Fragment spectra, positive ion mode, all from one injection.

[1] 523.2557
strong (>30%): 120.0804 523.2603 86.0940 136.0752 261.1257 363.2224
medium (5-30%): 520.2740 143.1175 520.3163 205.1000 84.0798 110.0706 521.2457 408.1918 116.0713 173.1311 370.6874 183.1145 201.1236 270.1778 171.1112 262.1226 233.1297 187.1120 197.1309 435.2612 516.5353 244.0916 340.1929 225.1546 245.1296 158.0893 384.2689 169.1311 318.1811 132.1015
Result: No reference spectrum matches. Formula: undetermined. Small ions: 143.1175 C7H15N2O+, 136.0752 C8H10NO+, 132.1015 C6H14NO2+, 120.0804 C8H10N+, 110.0706 C5H8N3+. Observed at 3.3 min.

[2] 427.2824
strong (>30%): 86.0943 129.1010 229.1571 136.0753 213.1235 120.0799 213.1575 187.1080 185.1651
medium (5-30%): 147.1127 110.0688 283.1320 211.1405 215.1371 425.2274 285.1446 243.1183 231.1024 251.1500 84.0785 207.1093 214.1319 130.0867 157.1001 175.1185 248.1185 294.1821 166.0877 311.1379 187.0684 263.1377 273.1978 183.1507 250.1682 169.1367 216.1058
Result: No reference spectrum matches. Formula: undetermined. Small ions: 157.1001 C12H13+, 147.1127 C6H15N2O2+, 136.0753 C8H10NO+, 130.0867 C6H12NO2+, 120.0799 C8H10N+. Observed at 2.9 min.

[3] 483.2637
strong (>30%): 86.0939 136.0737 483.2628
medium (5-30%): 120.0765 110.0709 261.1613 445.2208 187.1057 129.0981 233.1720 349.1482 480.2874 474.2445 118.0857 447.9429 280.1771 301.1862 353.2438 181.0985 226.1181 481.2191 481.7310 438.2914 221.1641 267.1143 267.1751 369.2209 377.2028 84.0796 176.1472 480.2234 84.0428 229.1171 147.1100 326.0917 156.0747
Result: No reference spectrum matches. Formula: undetermined. Small ions: 118.0857 C5H12NO2+, 110.0709 C5H8N3+. Observed at 3.8 min.

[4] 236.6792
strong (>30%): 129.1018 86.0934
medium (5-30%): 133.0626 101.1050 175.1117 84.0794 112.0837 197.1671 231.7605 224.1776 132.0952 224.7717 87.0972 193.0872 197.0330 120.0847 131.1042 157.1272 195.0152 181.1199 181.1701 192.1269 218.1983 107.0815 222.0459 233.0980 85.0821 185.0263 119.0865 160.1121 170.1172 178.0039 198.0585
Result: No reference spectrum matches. Formula: undetermined. Observed at 2.6 min.

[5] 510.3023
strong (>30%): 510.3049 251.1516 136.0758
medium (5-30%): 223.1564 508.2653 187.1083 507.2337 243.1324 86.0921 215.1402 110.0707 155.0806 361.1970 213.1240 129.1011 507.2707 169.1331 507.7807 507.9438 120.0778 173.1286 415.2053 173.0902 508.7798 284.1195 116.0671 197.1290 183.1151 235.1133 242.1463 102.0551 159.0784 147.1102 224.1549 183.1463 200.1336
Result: Ion formula probably C23H40N7O6+. This scan alone may not settle the call. (p = 0.67). Observed at 2.5 min.
Peaks:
102.0551 C4H8NO2+
110.0707 C5H8N3+
129.1011 C6H13N2O+
136.0758 C8H10NO+
155.0806 C7H11N2O2+
159.0784 C9H9N3+•
169.1331 C9H17N2O+
173.1286 C8H17N2O2+
215.1402 C13H17N3+•
223.1564 C13H21NO2+•
224.1549 C17H20+•
235.1133 C6H15N6O4+
242.1463 C6H20N5O5+
243.1324 C11H19N2O4+
251.1516 C14H21NO3+•
361.1970 C17H25N6O3+
510.3049 C23H40N7O6+ precursor

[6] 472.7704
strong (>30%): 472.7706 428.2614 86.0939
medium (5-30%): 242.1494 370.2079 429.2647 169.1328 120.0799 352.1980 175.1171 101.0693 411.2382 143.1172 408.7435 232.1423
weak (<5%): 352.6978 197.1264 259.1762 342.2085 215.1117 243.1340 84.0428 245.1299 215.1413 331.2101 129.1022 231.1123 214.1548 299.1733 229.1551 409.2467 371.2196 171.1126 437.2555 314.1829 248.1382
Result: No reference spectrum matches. Formula: undetermined. Small ions: 171.1126 C8H15N2O2+, 129.1022 C6H13N2O+, 120.0799 C8H10N+. Observed at 3.0 min.

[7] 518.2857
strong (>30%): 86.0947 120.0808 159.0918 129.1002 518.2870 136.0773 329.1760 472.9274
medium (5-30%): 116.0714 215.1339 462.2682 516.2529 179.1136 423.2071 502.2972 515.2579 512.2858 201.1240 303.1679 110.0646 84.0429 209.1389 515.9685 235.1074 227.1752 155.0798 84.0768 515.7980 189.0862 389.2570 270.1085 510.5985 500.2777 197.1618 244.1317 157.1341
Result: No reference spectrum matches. Formula: undetermined. Small ions: 159.0918 C10H11N2+, 120.0808 C8H10N+. Observed at 3.5 min.

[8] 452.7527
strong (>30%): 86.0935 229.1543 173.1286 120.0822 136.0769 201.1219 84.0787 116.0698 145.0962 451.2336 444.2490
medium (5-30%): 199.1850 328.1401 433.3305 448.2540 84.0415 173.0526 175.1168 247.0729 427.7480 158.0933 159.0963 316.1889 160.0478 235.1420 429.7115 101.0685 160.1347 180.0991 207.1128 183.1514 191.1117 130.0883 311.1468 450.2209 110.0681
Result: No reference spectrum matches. Formula: undetermined. Small ions: 145.0962 C6H13N2O2+, 116.0698 C5H10NO2+. Observed at 3.5 min.

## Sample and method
Sample origin: Mus musculus
Mass spectrometer: maXis
Preparation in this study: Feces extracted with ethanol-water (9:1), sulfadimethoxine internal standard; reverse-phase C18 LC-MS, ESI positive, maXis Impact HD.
Health: NASH, HCC, no IgA
Material: feces
Extract: ethanol-water (9:1)
Antibiotics: none
Time: 11 months
Genotype: Iga knockout
Method: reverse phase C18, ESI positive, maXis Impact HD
Treatment: high-fat diet
Strain: C57Bl/6
Title: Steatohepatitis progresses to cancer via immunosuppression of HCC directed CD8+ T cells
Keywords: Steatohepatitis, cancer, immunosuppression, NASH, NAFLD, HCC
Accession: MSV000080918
